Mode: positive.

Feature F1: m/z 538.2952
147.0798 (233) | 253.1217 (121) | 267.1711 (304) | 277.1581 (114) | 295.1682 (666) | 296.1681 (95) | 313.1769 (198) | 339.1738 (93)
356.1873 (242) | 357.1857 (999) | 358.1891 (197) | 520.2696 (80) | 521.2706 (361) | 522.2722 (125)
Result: Neutral losses: NH3 to 521.2706. Formula candidates: C23H44N3O11+ 0.40; C27H44N3O6S+ 0.32. It comes off at 310 s.

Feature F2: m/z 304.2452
111.1173 (999) C8H15+ | 112.1204 (105) | 113.0587 (68) C6H9O2+ | 199.1679 (275) C12H23O2+ | 200.1692 (43) | 212.2362 (21)
Result: Likely 2,2,4-Trimethyl-1,3-pentadienol diisobutyrate, CC(C)C(=O)OCC(C)(C)C(OC(=O)C(C)C)C(C)C (C16H30O4, [M+NH4]+). Likely class: Carboxylic acids and derivatives. It comes off at 332 s.
Possible structures for C16H30O4 [M+NH4]+ (probability): 2,2,4-Trimethyl-1,3-pentadienol diisobutyrate, CC(C)C(=O)OCC(C)(C)C(OC(=O)C(C)C)C(C)C (83%); (3-butanoyloxy-2,2,4-trimethylpentyl) butanoate, CCCC(=O)OCC(C)(C)C(OC(=O)CCC)C(C)C (4%); other (13%)

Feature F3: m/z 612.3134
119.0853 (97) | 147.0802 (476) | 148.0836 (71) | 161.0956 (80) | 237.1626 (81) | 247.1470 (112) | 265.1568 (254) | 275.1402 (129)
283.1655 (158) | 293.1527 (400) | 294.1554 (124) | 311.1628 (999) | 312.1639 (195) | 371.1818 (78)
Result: Formula candidates: C34H46NO9+ 0.09. It comes off at 341 s.

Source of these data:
Source given for the study: eudicotyledons
Acquired on: Maxis II q-TOF
Preparation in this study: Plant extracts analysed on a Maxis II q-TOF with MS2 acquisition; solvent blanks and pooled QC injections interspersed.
Sample: material: main branch
Study: Various plant parts
Keywords: Euphorbia, LC-MS
MassIVE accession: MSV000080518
